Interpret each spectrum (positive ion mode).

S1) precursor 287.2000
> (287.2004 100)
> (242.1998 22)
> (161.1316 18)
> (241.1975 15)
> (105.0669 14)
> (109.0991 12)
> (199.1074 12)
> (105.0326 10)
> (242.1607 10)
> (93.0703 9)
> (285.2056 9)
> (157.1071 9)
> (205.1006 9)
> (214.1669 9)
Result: Main product ions: 161.1316 C12H17+, 105.0326 C7H5O+. Tentative composition C19H27O2+. RT = 3.4 min

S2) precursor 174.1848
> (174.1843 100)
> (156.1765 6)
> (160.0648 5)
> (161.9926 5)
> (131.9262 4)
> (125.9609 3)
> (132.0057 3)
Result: Tentative composition C10H24NO+. A better scan would help confirm this. RT = 3.5 min

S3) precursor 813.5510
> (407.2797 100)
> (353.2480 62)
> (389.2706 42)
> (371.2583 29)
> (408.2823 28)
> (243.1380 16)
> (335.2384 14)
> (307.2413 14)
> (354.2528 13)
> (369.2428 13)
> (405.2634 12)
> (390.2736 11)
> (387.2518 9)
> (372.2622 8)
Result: Ion formula C48H77O10+; adduct and structure open. A better scan would help confirm this. RT = 4.4 min

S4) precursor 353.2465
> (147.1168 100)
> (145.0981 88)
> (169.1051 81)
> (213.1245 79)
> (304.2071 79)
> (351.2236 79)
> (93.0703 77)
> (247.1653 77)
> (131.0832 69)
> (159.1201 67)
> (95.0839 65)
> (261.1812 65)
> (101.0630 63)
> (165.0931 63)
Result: Tentative composition C24H33O2+. A better scan would help confirm this. Much of the strong signal is not assigned to this ion. RT = 4.7 min

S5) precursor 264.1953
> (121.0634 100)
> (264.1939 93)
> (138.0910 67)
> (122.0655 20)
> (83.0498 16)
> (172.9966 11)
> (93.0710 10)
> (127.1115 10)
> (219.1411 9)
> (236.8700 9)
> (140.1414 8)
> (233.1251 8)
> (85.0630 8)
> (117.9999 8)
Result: Likely N-[2-(4-hydroxyphenyl)ethyl]octanamide, CCCCCCCC(=O)NCCc1ccc(O)cc1 (C16H25NO2, [M+H]+). Class: Phenols. A better scan would help confirm this. Estimated probability 0.73. RT = 4.7 min.
Possible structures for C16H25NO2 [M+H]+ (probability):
  73% N-[2-(4-hydroxyphenyl)ethyl]octanamide, CCCCCCCC(=O)NCCc1ccc(O)cc1
  27% none of these

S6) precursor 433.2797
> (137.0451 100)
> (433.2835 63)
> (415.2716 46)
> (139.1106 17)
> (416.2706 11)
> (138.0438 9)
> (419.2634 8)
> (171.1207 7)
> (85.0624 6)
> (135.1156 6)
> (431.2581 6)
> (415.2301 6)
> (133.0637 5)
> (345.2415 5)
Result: Low-mass fragments fit 137.0451 C5H5N4O+, 135.1156 C10H15+. RT = 4.9 min

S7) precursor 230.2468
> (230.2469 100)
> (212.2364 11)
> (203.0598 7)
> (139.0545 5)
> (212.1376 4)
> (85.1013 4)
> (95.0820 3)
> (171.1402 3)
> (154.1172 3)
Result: Ion formula C14H32NO+; adduct and structure open. A better scan would help confirm this. RT = 4.9 min

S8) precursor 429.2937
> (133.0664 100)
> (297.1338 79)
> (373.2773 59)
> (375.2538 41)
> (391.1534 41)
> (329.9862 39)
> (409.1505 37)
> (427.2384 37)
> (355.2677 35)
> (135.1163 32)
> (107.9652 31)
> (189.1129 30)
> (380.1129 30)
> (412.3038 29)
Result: Low-mass fragments fit 135.1163 C10H15+. RT = 5.0 min

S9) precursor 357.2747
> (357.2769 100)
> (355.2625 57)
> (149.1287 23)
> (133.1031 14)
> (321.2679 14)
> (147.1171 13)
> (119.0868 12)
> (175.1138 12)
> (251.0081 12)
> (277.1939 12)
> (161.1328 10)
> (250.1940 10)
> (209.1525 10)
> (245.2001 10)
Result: Unassigned. RT = 5.0 min

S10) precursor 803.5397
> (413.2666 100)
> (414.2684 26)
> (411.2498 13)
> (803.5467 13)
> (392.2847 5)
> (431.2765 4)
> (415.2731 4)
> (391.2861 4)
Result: Ion formula C48H76NaO8+; adduct and structure open. A better scan would help confirm this. Estimated probability 0.92. RT = 5.1 min

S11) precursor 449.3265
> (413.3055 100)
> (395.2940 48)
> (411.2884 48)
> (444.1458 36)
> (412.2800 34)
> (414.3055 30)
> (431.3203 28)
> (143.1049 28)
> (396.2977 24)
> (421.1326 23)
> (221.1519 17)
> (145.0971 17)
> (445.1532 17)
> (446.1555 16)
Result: Main product ions: 221.1519 C14H21O2+, 143.1049 C8H15O2+. Tentative composition C27H45O5+. Much of the strong signal is not assigned to this ion. RT = 5.2 min

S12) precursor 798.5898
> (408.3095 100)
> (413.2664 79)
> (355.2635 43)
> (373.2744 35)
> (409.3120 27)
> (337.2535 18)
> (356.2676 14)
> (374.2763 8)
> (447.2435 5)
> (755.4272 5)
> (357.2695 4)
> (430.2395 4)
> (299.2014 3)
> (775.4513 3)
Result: Tentative composition C48H80NO8+. Another ion of the same compound would help confirm this. Estimated probability 0.90. RT = 5.4 min

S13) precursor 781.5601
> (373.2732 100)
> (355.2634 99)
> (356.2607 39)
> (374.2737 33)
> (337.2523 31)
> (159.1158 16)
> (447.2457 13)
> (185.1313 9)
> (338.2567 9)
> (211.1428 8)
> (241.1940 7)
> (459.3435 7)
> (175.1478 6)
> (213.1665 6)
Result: Ion formula C48H77O8+; adduct and structure open. A better scan would help confirm this. RT = 5.4 min

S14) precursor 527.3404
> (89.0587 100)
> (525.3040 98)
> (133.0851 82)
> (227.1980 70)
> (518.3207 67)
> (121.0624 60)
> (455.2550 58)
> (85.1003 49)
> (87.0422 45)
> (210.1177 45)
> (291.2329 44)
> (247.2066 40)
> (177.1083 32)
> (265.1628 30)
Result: Low-mass fragments fit 133.0851 C6H13O3+, 89.0587 C4H9O2+, 85.1003 C6H13+. Possible markers: 133.0851 (polyethylene glycol unit), 89.0587 (polyethylene glycol unit). RT = 6.3 min

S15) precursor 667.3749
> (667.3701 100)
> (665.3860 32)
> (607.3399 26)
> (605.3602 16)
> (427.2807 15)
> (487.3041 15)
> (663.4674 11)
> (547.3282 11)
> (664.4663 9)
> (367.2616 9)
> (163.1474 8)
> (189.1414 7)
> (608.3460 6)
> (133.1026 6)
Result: Low-mass fragments fit 163.1474 C12H19+. RT = 6.7 min

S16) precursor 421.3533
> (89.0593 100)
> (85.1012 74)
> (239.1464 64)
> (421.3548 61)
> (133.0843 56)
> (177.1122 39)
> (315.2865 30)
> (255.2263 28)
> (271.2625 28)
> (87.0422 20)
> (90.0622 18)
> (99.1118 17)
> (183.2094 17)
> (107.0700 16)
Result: Low-mass fragments fit 107.0700 C4H11O3+, 89.0593 C4H9O2+, 85.1012 C6H13+. Possible markers: 89.0593 (polyethylene glycol unit). RT = 7.0 min

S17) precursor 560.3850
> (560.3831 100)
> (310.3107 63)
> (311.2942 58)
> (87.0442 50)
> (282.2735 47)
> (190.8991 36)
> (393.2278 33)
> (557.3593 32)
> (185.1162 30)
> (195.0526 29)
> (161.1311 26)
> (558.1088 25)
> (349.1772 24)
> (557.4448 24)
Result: Low-mass fragments fit 161.1311 C12H17+, 87.0442 C4H7O2+. RT = 9.6 min

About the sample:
Source: Homo sapiens
MS platform: maXis impact HD
This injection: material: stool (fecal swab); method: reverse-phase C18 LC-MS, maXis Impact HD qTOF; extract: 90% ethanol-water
Data set: American Gut Phase 1 - Metabolomics
